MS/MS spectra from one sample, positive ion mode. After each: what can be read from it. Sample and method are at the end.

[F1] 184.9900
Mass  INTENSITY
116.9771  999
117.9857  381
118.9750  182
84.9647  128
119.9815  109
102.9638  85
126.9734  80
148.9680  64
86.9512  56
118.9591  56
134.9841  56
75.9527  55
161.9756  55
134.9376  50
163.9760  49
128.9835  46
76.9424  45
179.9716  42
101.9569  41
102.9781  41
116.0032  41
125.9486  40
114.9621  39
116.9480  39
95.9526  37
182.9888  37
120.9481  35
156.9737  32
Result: Reads as inorganic or metal-containing ion. RT 6.3 min.

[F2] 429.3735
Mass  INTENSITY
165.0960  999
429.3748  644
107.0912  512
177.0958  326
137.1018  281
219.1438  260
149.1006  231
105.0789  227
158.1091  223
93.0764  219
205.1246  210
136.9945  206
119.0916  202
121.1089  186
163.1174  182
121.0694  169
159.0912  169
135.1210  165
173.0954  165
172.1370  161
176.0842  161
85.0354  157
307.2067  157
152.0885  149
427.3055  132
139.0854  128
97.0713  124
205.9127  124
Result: Ion formula probably C29H49O2+. Much of the strong signal is not assigned to this ion. RT 5.1 min.

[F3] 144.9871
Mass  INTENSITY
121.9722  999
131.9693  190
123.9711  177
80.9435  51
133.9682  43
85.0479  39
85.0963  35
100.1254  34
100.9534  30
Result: Reads as inorganic or metal-containing ion. RT 5.6 min.

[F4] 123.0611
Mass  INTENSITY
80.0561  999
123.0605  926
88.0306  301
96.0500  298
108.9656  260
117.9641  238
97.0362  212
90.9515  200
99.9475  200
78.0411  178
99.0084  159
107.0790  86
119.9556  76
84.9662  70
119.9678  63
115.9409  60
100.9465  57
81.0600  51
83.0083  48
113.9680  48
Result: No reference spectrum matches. No confident formula. Losses from the precursor: HCN to 96.0500, HNCO to 80.0561, CH3NO to 78.0411. RT 6.7 min.

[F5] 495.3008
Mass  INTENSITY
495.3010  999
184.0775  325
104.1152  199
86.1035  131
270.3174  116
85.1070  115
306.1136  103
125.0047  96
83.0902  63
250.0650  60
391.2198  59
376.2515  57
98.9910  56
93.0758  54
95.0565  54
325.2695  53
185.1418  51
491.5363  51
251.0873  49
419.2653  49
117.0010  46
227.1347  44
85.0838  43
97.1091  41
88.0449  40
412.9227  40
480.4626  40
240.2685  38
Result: Ion formula probably C29H45NaO3P+. This ion alone may not settle the call. RT 4.8 min.

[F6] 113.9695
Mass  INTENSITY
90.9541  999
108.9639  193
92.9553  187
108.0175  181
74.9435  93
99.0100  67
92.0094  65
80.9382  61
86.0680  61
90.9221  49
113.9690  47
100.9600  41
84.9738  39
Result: Reads as inorganic or metal-containing ion. RT 6.5 min.

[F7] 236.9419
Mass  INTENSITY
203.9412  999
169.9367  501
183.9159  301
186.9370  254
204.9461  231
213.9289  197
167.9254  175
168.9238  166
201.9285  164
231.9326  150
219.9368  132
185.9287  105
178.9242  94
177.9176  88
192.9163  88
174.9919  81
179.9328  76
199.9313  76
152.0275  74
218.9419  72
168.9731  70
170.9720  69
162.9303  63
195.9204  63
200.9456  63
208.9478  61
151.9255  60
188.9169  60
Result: Reads as inorganic or metal-containing ion. RT 6.9 min.

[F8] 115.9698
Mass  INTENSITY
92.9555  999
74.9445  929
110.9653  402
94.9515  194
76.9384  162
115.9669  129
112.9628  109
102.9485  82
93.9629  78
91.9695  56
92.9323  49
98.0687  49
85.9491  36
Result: Reads as inorganic or metal-containing ion. RT 6.2 min.

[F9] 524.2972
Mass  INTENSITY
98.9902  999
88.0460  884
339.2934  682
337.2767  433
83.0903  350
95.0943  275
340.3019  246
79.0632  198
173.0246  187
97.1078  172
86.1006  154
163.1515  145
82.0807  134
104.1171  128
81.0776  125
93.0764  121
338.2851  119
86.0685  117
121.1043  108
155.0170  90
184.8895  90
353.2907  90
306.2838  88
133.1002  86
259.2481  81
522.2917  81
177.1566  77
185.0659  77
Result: Ion formula C24H47NO9P+; adduct and structure open. Much of the strong signal is not assigned to this ion. RT 6.1 min.

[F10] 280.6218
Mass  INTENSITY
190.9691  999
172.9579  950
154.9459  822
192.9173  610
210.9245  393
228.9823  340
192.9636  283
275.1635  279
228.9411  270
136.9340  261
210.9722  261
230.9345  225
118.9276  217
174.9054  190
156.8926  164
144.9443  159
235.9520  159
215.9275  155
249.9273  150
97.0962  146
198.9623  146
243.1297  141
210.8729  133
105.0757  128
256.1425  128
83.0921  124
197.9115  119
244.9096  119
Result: Reads as inorganic or metal-containing ion. A better scan would help confirm this. RT 6.4 min.

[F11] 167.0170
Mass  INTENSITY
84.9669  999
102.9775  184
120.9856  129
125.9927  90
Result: Reads as inorganic or metal-containing ion. RT 6.9 min.

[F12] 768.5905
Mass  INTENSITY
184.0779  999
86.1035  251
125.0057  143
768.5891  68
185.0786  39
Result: Probably PC O-36:4, C44H82NO7P, as [M+H]+. RT 6.1 min.
Annotated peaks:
  768.5891 = C44H83NO7P+ (precursor)
  184.0779 = C12H10NO+

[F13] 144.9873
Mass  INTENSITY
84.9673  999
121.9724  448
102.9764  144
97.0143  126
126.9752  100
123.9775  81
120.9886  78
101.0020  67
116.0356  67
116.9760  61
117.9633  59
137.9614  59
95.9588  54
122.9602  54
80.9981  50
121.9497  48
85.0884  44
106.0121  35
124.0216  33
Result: Reads as inorganic or metal-containing ion. RT 6.4 min.

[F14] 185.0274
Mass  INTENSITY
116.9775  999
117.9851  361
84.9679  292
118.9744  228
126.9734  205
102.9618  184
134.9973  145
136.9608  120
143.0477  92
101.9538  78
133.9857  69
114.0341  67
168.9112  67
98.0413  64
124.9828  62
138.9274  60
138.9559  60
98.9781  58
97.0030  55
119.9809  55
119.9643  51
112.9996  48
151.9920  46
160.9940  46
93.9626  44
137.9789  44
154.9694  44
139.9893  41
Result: Reads as inorganic or metal-containing ion. A better scan would help confirm this. RT 6.4 min.

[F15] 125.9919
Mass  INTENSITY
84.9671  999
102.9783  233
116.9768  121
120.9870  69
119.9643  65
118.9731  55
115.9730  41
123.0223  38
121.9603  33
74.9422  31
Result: Reads as inorganic or metal-containing ion. RT 6.3 min.

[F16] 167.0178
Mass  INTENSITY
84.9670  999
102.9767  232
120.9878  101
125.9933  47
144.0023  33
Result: Reads as inorganic or metal-containing ion. RT 6.3 min.

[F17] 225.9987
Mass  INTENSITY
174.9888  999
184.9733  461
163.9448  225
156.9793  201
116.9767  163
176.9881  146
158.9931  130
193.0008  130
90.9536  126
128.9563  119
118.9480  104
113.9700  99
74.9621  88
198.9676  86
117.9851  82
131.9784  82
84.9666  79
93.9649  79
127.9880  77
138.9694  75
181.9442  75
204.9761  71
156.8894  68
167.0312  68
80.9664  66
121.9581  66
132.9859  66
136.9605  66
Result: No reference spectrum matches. Ranked ion formulas (unconfirmed): C9H8NO2S2+ (46% of fragment height). RT 6.8 min.

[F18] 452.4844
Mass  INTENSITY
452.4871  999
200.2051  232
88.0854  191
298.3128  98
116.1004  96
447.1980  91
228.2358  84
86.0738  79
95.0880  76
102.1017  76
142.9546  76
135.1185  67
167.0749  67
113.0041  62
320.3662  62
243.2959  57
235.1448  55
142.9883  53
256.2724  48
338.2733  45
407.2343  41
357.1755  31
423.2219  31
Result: Ion formula probably C30H62NO+. A better scan would help confirm this. RT 5.7 min.

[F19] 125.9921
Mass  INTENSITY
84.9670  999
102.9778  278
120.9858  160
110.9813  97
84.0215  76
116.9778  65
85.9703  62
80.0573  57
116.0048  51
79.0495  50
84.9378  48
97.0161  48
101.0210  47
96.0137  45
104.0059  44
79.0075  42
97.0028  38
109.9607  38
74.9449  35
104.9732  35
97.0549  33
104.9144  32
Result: Reads as inorganic or metal-containing ion. RT 6.9 min.

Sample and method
MS platform: impact
Sample: run type: pooled QC; method: aqueous extract, LC-MS positive
Study: Leishmania major ear infection Apr 2017
